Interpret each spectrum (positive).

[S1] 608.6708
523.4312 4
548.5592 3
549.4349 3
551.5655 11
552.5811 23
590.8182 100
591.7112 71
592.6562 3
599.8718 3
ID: Tentative composition C41H86NO+. It comes off at 88.5 min.

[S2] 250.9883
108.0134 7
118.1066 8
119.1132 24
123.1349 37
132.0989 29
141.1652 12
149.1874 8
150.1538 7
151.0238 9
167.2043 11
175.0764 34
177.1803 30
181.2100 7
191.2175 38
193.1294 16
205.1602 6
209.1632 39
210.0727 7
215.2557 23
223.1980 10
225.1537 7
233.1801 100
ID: Likely inorganic or metal-containing ion. A better scan would help confirm this. Estimated probability 0.78. It comes off at 88.5 min.

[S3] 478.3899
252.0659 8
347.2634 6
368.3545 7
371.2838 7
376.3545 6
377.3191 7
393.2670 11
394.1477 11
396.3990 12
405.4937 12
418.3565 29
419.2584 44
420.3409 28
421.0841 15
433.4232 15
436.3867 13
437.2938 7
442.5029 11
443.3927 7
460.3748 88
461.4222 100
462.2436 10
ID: Tentative composition C29H52NO4+. Some main peaks are unassigned, so the spectrum may be mixed. It comes off at 88.1 min.

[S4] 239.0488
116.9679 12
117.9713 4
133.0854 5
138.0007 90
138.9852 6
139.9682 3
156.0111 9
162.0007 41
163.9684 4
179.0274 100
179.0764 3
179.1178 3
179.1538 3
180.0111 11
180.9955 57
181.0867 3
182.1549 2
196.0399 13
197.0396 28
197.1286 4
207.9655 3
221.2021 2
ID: Ranked ion formulas (unconfirmed): C10H11N2O3S+ 0.85. Top candidate: [M+H]+ of C10H10N2O3S. If C10H11N2O3S+: assigned ions: 180.9955 C8H5O3S+, 180.0111 C8H6NO2S+, 179.0274 C8H7N2OS+, 156.0111 C6H6NO2S+, 138.0007 C6H4NOS+. Mass differences fit C2H4O2 to 179.0274. It comes off at 88.9 min.

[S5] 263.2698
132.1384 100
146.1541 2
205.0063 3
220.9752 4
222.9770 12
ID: Tentative composition C14H35N2O2+. Estimated probability 0.81. It comes off at 88.1 min.
Peaks:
  m/z 132.1384 C7H18NO+ (C7H17NO lost)

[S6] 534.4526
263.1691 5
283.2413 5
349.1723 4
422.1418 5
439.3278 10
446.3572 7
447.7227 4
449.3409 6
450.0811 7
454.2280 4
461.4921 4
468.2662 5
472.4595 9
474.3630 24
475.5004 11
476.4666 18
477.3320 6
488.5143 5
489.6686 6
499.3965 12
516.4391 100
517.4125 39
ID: Tentative composition C33H60NO4+. It comes off at 88.8 min.

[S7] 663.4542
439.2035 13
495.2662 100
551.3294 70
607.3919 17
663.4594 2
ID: [M+H]+ of C42H63O4P, probably Tris(2,4-di-tert-butylphenyl)phosphate, CC(C)(C)c1ccc(OP(=O)(Oc2ccc(C(C)(C)C)cc2C(C)(C)C)Oc2ccc(C(C)(C)C)cc2C(C)(C)C)c(C(C)(C)C)c1. Likely class: Organic phosphoric acids and derivatives. Estimated probability 0.80. It comes off at 88.2 min.
Peaks:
  m/z 439.2035 C26H32O4P+
  m/z 495.2662 C30H40O4P+ (C12H24 lost)
  m/z 551.3294 C34H48O4P+ (C8H16 lost)
  m/z 607.3919 C38H56O4P+ (C4H8 lost)
  m/z 663.4594 precursor
Structure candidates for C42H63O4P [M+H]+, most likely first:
  Tris(2,4-di-tert-butylphenyl)phosphate, CC(C)(C)c1ccc(OP(=O)(Oc2ccc(C(C)(C)C)cc2C(C)(C)C)Oc2ccc(C(C)(C)C)cc2C(C)(C)C)c(C(C)(C)C)c1: 0.80
  tris(3,5-ditert-butylphenyl) phosphate, CC(C)(C)c1cc(OP(=O)(Oc2cc(C(C)(C)C)cc(C(C)(C)C)c2)Oc2cc(C(C)(C)C)cc(C(C)(C)C)c2)cc(C(C)(C)C)c1: 0.04
  something else: 0.16

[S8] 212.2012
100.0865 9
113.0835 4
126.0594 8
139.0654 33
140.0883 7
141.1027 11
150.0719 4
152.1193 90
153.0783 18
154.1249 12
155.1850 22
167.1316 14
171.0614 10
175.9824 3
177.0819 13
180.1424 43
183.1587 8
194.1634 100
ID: Tentative composition C13H26NO+. Some main peaks are unassigned, so the spectrum may be mixed. It comes off at 88.5 min.

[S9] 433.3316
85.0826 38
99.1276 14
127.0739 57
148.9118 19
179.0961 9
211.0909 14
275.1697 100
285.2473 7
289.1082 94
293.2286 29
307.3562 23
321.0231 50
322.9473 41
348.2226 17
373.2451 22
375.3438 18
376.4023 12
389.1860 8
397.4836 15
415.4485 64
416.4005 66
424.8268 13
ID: Tentative composition C27H45O4+. Some main peaks are unassigned, so the spectrum may be mixed. It comes off at 88.1 min.

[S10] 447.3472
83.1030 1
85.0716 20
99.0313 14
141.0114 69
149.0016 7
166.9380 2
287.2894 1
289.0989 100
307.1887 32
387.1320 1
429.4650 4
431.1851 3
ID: Tentative composition C28H47O4+. A better scan would help confirm this. Some main peaks are unassigned, so the spectrum may be mixed. It comes off at 88.6 min.

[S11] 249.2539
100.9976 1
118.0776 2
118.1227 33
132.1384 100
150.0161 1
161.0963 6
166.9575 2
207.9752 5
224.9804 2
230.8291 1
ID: Low-mass fragments fit 132.1384 C7H18NO+, 118.1227 C6H16NO+. It comes off at 88.5 min.

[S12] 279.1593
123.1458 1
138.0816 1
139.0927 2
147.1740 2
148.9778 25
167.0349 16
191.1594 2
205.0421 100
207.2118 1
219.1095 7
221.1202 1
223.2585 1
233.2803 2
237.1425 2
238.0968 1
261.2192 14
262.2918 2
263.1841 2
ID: Composition C16H23O4+; not identified further. A better scan would help confirm this. Some main peaks are unassigned, so the spectrum may be mixed. It comes off at 88.7 min.

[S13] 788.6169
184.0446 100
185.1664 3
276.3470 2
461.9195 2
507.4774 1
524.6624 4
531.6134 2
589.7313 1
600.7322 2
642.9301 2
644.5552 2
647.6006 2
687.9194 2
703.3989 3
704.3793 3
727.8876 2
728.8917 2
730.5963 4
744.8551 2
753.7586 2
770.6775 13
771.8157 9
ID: Tentative composition C44H87NO8P+. It comes off at 88.4 min.

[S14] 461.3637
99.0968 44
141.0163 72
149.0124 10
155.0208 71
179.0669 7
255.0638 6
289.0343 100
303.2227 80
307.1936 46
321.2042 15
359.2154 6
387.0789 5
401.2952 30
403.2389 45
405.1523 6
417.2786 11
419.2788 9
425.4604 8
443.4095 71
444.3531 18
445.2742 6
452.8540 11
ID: Composition C29H49O4+; not identified further. A better scan would help confirm this. Some main peaks are unassigned, so the spectrum may be mixed. It comes off at 88.8 min.

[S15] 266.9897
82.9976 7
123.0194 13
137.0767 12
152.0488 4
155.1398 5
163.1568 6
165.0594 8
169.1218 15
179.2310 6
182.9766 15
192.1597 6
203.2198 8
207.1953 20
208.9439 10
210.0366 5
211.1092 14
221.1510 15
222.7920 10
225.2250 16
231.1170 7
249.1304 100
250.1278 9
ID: Likely inorganic or metal-containing ion. A better scan would help confirm this. Estimated probability 0.78. It comes off at 88.7 min.

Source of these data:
Organism or sample type: Homo sapiens
Acquired on: LTQ Orbitrap Velos
Preparation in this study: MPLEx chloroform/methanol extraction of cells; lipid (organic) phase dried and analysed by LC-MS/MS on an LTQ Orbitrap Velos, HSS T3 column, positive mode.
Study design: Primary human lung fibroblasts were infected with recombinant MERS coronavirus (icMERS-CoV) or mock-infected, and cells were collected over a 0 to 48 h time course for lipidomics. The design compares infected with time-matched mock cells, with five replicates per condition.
Sample metadata: method: lipidomics LC-MS/MS, positive mode, HSS T3, LTQ Orbitrap Velos; time: 24 h; material: primary lung fibroblasts; treatment: icMERS-CoV infection
Study: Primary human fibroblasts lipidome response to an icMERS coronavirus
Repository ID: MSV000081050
